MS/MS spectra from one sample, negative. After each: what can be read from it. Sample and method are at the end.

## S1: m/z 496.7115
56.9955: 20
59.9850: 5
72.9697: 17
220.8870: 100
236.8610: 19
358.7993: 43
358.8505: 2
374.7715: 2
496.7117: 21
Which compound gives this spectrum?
Reads as inorganic or metal-containing ion. (p = 0.80). Retention 16.2 min. CE 40.

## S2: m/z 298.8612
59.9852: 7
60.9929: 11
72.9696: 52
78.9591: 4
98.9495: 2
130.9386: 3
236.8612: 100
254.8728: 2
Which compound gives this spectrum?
Reads as inorganic or metal-containing ion. (p = 0.80). Retention 16.2 min. CE 40.

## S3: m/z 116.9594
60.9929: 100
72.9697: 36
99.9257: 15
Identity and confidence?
Reads as inorganic or metal-containing ion. This scan alone may not settle the call. (p = 0.78). Retention 16.2 min. CE 40.

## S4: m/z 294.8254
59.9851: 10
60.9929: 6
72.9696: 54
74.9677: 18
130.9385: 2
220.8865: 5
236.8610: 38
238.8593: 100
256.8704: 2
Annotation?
Reads as inorganic or metal-containing ion. (p = 0.80). Retention 16.2 min. CE 40.

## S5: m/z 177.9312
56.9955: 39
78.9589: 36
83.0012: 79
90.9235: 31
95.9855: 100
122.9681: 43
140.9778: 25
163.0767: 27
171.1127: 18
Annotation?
Reads as inorganic or metal-containing ion. This scan alone may not settle the call. (p = 0.78). Retention 16.2 min. CE 40.

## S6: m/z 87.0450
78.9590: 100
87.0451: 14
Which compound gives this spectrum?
Best ion formula, uncertain: C4H7O2-. Some main peaks are unassigned, so the spectrum may be mixed. The spectrum may be mixed. Retention 16.2 min. CE 40.

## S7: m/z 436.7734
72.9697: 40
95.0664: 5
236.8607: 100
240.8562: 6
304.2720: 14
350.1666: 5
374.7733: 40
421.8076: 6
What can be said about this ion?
Reads as inorganic or metal-containing ion. (p = 0.80). Retention 16.2 min. CE 40.

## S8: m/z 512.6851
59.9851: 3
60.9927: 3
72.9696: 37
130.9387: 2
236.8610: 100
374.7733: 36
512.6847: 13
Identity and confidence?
Reads as inorganic or metal-containing ion. (p = 0.80). Retention 16.2 min. CE 40.

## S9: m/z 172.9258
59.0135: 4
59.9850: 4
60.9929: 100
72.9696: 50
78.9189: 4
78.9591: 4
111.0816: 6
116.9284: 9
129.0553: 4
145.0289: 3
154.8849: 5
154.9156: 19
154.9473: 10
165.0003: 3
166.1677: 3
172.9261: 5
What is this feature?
Reads as inorganic or metal-containing ion. (p = 0.80). Retention 16.2 min. CE 40.

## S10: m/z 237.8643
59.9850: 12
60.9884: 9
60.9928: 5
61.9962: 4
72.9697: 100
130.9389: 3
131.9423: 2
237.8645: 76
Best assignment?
Reads as inorganic or metal-containing ion. (p = 0.80). Retention 16.3 min. CE 40.

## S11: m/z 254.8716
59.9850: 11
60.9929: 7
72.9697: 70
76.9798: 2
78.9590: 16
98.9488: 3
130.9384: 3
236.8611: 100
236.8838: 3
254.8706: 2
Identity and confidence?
Reads as inorganic or metal-containing ion. (p = 0.80) The spectrum may be mixed. Retention 16.3 min. CE 40.

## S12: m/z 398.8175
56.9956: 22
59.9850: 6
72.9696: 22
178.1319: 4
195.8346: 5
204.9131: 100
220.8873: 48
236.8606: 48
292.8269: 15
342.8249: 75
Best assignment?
Reads as inorganic or metal-containing ion. (p = 0.80). Retention 16.3 min. CE 40.

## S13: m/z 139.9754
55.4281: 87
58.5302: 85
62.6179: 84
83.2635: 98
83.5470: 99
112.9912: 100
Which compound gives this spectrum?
Best ion formula, uncertain: CH3NO5P-. This scan alone may not settle the call. Some main peaks are unassigned, so the spectrum may be mixed. Retention 16.3 min. CE 40.

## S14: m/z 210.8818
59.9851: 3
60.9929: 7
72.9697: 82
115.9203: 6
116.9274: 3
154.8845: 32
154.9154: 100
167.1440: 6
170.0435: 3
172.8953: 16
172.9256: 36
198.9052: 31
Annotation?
Reads as inorganic or metal-containing ion. (p = 0.80). Retention 16.3 min. CE 40.

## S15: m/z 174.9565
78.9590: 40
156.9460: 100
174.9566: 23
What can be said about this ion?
Likely Medronic acid, O=P(O)(O)CP(=O)(O)O (CH6O6P2, [M-H]-). Likely class: Organic phosphonic acids and derivatives. (p = 0.81). Retention 16.3 min. CE 40.
Structure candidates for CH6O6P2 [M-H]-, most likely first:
  Medronic acid, O=P(O)(O)CP(=O)(O)O: 0.81
  not listed: 0.19
Fragment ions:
  174.9566 = precursor
  156.9460 = CH3O5P2- (H2O lost)
  78.9590 = O3P- metaphosphate

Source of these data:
Mass spectrometer: Thermo Q Exactive HF-X Orbitrap
Run type: pooled QC
Method: data-dependent MS/MS, negative mode
Sample: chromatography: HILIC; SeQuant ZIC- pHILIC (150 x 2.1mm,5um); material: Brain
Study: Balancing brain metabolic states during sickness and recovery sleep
